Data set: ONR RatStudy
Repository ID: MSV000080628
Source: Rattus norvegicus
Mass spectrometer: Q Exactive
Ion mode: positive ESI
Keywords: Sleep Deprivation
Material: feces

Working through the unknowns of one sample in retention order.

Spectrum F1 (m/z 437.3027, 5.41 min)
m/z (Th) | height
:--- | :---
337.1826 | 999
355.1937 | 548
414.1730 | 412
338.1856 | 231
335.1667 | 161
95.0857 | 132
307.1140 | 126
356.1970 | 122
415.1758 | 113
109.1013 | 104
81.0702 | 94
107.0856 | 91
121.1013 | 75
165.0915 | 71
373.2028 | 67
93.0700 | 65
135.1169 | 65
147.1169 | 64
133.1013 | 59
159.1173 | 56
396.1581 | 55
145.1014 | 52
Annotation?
Best ion formula, uncertain: C27H42NaO3+. Another ion of the same compound would help confirm this. Some main peaks are unassigned, so the spectrum may be mixed.

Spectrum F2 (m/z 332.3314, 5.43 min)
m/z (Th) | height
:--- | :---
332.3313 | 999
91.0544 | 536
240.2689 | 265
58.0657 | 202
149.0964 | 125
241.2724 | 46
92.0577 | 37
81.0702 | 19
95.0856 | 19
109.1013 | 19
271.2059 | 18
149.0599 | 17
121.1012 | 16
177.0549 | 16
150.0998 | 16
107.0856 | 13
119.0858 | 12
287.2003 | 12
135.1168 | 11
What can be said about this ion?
[M]+ of C23H42N; a weak lead is Benzyl-dimethyl-tetradecylammonium, CCCCCCCCCCCCCC[N+](C)(C)Cc1ccccc1 or something close to it. Confidence 0.65.
Annotated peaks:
- 58.0657 C3H8N+
- 91.0544 C7H7+
- 240.2689 C16H34N+ loss of C7H8
- 332.3313 C23H42N+ (precursor)
Candidates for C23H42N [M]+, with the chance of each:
- Benzyl-dimethyl-tetradecylammonium, CCCCCCCCCCCCCC[N+](C)(C)Cc1ccccc1, p=0.65
- other, p=0.35

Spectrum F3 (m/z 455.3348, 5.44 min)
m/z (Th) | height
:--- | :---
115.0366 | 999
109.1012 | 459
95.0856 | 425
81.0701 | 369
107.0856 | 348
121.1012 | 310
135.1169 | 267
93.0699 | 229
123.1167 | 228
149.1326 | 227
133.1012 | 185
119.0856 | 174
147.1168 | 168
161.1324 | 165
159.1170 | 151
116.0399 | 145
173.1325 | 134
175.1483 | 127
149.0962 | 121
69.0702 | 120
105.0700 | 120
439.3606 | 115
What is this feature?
Best ion formula, uncertain: C24H48NaO6+. Confidence 0.70.
Annotated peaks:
- 69.0702 C5H9+
- 81.0701 C6H9+
- 93.0699 C7H9+
- 95.0856 C7H11+
- 105.0700 C8H9+
- 107.0856 C8H11+
- 109.1012 C8H13+
- 115.0366 C3H8NaO3+
- 119.0856 C9H11+
- 121.1012 C9H13+
- 123.1167 C9H15+
- 133.1012 C10H13+
- 135.1169 C10H15+
- 147.1168 C11H15+
- 149.0962 C10H13O+
- 149.1326 C11H17+
- 159.1170 C12H15+
- 161.1324 C12H17+
- 173.1325 C13H17+
- 175.1483 C13H19+

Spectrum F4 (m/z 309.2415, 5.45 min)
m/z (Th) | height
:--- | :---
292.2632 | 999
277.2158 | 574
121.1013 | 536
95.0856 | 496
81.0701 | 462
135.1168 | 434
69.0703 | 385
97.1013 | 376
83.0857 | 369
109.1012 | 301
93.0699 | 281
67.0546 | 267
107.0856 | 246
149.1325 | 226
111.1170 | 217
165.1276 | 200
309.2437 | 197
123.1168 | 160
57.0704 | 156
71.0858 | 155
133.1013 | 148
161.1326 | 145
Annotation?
Ion formula C19H33O3+; adduct and structure open. Class: Fatty Acyls. Confidence 1.00.
Annotated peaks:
- 57.0704 C4H9+
- 67.0546 C5H7+
- 69.0703 C5H9+
- 71.0858 C5H11+
- 81.0701 C6H9+
- 83.0857 C6H11+
- 93.0699 C7H9+
- 95.0856 C7H11+
- 97.1013 C7H13+
- 107.0856 C8H11+
- 109.1012 C8H13+
- 111.1170 C8H15+ loss of C11H18O3
- 121.1013 C9H13+ loss of C10H20O3
- 123.1168 C9H15+ loss of C10H18O3
- 133.1013 C10H13+ loss of C9H20O3
- 135.1168 C10H15+ loss of C9H18O3
- 149.1325 C11H17+ loss of C8H16O3
- 161.1326 C12H17+ loss of C7H16O3
- 165.1276 C11H17O+ loss of C8H16O2
- 277.2158 C18H29O2+ loss of CH4O
- 309.2437 C19H33O3+ (precursor)

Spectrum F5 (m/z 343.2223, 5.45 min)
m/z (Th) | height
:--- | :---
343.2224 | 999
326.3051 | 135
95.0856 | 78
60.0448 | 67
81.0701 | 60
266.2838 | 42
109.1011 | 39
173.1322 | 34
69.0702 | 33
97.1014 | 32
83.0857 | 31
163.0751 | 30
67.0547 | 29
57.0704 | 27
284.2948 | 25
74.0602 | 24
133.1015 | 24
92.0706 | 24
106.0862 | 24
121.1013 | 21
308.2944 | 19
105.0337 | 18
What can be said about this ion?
Best ion formula, uncertain: C20H32NaO3+. Another ion of the same compound would help confirm this. Confidence 0.69.
Annotated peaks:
- 57.0704 C4H9+
- 67.0547 C5H7+
- 69.0702 C5H9+
- 81.0701 C6H9+
- 83.0857 C6H11+
- 95.0856 C7H11+
- 97.1014 C7H13+
- 105.0337 C7H5O+
- 109.1011 C8H13+
- 121.1013 C9H13+
- 133.1015 C10H13+
- 163.0751 C10H11O2+ loss of C10H21NaO
- 173.1322 C13H17+ loss of C7H15NaO3
- 343.2224 C20H32NaO3+ (precursor)

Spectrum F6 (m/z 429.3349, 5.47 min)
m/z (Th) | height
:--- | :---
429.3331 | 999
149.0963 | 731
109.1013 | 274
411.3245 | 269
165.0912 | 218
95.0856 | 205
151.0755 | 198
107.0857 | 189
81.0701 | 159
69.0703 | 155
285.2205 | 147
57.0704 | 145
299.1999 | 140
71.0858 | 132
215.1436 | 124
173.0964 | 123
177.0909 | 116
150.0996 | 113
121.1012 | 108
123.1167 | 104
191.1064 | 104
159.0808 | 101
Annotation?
Mass differences fit H2O to 411.3245. Tentative formulas, best first: C28H45O3+ 0.80; C23H45N2O5+ 0.12. Under C28H45O3+: peaks explained: 411.3245 C28H43O2+, 299.1999 C20H27O2+, 285.2205 C20H29O+, 215.1436 C15H19O+, 191.1064 C12H15O2+, 177.0909 C11H13O2+, 173.0964 C12H13O+, 165.0912 C10H13O2+, 159.0808 C11H11O+, 151.0755 C9H11O2+, 149.0963 C10H13O+, 123.1167 C9H15+, 121.1012 C9H13+, 109.1013 C8H13+, 107.0857 C8H11+, 95.0856 C7H11+, 81.0701 C6H9+, 71.0858 C5H11+, 69.0703 C5H9+, 57.0704 C4H9+. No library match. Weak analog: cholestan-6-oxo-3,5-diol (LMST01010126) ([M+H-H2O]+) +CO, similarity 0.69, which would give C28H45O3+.

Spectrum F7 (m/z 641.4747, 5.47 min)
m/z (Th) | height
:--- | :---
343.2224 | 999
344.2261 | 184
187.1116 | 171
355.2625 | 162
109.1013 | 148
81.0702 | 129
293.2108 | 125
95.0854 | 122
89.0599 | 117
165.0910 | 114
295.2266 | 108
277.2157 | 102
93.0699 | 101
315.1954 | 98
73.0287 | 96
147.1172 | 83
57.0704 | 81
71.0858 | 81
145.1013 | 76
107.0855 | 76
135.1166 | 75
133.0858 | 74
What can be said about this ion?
Ion C40H65O6+, likely [M+H]+ of C40H64O6; structure open. Confidence 0.83.
Annotated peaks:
- 57.0704 C4H9+
- 71.0858 C5H11+
- 73.0287 C3H5O2+
- 81.0702 C6H9+
- 93.0699 C7H9+
- 95.0854 C7H11+
- 107.0855 C8H11+
- 109.1013 C8H13+
- 135.1166 C10H15+
- 145.1013 C11H13+
- 147.1172 C11H15+
- 165.0910 C10H13O2+
- 187.1116 C13H15O+
- 277.2157 C18H29O2+
- 293.2108 C18H29O3+
- 295.2266 C18H31O3+
- 315.1954 C20H27O3+
- 355.2625 C24H35O2+
Candidates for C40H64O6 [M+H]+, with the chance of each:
- CCC=CCC=CCC=CCCCCCC(=O)OC1CCC2(C)C(C1)CC(O)C1C2CC(O)C2(C)C(C(C)CCC(=O)O)CCC12 (in silico), p=0.11
- other, p=0.89

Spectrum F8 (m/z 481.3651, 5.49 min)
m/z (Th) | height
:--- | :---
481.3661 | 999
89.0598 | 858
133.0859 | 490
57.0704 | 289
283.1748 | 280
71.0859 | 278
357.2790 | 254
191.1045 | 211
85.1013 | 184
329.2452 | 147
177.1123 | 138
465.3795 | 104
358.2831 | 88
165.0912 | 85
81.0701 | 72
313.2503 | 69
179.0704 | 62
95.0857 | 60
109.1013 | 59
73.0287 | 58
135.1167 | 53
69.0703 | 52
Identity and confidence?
Best ion formula, uncertain: C30H50NaO3+. Confidence 0.70.
Annotated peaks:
- 57.0704 C4H9+
- 69.0703 C5H9+
- 71.0859 C5H11+
- 73.0287 C3H5O2+
- 81.0701 C6H9+
- 85.1013 C6H13+
- 95.0857 C7H11+
- 109.1013 C8H13+
- 135.1167 C10H15+
- 165.0912 C10H13O2+
- 179.0704 C10H11O3+
- 191.1045 C10H16NaO2+
- 313.2503 C20H34NaO+ loss of C10H16O2
- 329.2452 C20H34NaO2+ loss of C10H16O
- 357.2790 C24H37O2+ loss of C6H13NaO
- 481.3661 C30H50NaO3+ (precursor)

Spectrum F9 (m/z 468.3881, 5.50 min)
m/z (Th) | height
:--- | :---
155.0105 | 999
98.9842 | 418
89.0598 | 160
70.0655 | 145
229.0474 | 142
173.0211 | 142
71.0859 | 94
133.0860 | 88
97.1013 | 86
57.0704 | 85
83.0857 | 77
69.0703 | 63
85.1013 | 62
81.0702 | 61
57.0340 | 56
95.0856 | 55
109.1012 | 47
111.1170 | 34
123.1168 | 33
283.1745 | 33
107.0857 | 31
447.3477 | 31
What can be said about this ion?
Best ion formula, uncertain: C24H54NO7+. This scan alone may not settle the call. Some main peaks are unassigned, so the spectrum may be mixed.

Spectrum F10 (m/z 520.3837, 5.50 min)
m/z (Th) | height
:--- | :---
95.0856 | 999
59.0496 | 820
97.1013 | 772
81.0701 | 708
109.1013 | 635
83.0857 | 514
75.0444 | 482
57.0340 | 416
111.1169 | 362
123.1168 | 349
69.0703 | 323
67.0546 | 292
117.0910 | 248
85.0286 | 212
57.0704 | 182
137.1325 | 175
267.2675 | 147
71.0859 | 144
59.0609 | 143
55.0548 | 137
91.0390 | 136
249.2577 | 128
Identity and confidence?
Tentative formulas, best first: C27H54NO8+ 0.72. Under C27H54NO8+: peaks explained: 267.2675 C18H35O+, 249.2577 C18H33+, 137.1325 C10H17+, 123.1168 C9H15+, 117.0910 C6H13O2+, 111.1169 C8H15+, 109.1013 C8H13+, 97.1013 C7H13+, 95.0856 C7H11+, 91.0390 C3H7O3+, 85.0286 C4H5O2+, 83.0857 C6H11+, 81.0701 C6H9+, 75.0444 C3H7O2+, 71.0859 C5H11+, 69.0703 C5H9+, 67.0546 C5H7+, 59.0496 C3H7O+, 57.0704 C4H9+, 57.0340 C3H5O+, 55.0548 C4H7+. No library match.

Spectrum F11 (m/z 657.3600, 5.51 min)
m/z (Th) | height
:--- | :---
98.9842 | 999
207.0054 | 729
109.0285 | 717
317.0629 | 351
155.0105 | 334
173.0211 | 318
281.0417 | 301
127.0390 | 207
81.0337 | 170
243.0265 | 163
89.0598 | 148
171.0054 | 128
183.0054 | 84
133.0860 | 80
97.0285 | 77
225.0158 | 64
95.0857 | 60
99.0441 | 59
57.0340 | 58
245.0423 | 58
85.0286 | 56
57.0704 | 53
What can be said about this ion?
Low-mass fragments fit 95.0857 C7H11+, 89.0598 C4H9O2+, 85.0286 C4H5O2+, 81.0337 C5H5O+, 57.0704 C4H9+, 57.0340 C3H5O+. Tentative formulas, best first: C35H54NaO10+ 0.16. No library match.

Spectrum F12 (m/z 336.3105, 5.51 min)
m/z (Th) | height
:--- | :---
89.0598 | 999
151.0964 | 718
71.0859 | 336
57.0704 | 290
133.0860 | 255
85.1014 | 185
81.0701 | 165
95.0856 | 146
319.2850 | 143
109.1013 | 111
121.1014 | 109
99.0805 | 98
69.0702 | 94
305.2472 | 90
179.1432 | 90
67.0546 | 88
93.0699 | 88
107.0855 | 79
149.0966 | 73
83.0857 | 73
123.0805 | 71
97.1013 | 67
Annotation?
[M+NH4]+ of C18H38O4; probably Triethylene Glycol Monododecyl Ether, CCCCCCCCCCCCOCCOCCOCCO or a near isomer. Confidence 0.75.
Annotated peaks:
- 57.0704 C4H9+
- 67.0546 C5H7+
- 69.0702 C5H9+
- 71.0859 C5H11+
- 81.0701 C6H9+
- 83.0857 C6H11+
- 85.1014 C6H13+
- 93.0699 C7H9+
- 95.0856 C7H11+
- 97.1013 C7H13+
- 99.0805 C6H11O+
- 107.0855 C8H11+
- 109.1013 C8H13+
- 121.1014 C9H13+
- 123.0805 C8H11O+
- 151.0964 C6H15O4+ loss of C12H27N
- 179.1432 C12H19O+ loss of C6H23NO3
- 319.2850 C18H39O4+ loss of NH3
Candidates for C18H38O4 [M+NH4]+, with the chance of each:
- Triethylene Glycol Monododecyl Ether, CCCCCCCCCCCCOCCOCCOCCO, p=0.75
- 2-[2-[2-(10-methylundecoxy)ethoxy]ethoxy]ethanol, CC(C)CCCCCCCCCOCCOCCOCCO, p=0.03
- other, p=0.22

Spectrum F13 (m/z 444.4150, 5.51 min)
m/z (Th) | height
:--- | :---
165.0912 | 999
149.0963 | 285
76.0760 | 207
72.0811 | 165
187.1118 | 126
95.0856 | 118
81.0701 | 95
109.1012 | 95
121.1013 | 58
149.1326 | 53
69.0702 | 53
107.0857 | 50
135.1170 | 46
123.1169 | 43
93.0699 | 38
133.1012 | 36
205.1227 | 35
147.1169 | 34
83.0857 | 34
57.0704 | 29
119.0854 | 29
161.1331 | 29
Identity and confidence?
Low-mass fragments fit 149.1326 C11H17+, 121.1013 C9H13+, 109.1012 C8H13+, 107.0857 C8H11+, 95.0856 C7H11+, 81.0701 C6H9+, 76.0760 C3H10NO+, 72.0811 C4H10N+, 69.0702 C5H9+. No confident formula. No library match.

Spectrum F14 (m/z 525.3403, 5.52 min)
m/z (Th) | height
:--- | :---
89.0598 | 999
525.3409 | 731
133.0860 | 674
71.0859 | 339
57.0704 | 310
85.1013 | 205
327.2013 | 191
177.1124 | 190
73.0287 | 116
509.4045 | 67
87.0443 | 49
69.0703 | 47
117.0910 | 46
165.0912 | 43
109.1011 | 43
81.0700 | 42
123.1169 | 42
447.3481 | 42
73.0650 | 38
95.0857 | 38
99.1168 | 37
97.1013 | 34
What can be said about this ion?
Low-mass fragments fit 89.0598 C4H9O2+, 85.1013 C6H13+, 73.0287 C3H5O2+, 71.0859 C5H11+, 57.0704 C4H9+. Tentative formulas, best first: C29H49O8+ 0.23. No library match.

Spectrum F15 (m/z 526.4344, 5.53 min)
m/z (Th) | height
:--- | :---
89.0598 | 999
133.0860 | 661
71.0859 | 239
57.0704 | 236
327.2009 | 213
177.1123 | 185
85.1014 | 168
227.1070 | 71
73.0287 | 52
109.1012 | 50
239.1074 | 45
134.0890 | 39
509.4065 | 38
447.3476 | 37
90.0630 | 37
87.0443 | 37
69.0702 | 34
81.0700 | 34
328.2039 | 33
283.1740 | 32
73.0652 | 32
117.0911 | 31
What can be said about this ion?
[M+NH4]+ of C27H56O8; a weak lead is CCCCCCCCCCCCCOCCOCCOCCOCCOCCOCCOCCO or something close to it. Confidence 0.68.
Annotated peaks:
- 57.0704 C4H9+
- 71.0859 C5H11+
- 73.0287 C3H5O2+
- 85.1014 C6H13+
- 109.1012 C8H13+
- 327.2009 C14H31O8+ loss of C13H29N
Candidates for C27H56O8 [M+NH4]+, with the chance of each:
- CCCCCCCCCCCCCOCCOCCOCCOCCOCCOCCOCCO, p=0.68
- CC(C)CCCCCCCCCCOCCOCCOCCOCCOCCOCCOCCO, p=0.04
- other, p=0.28
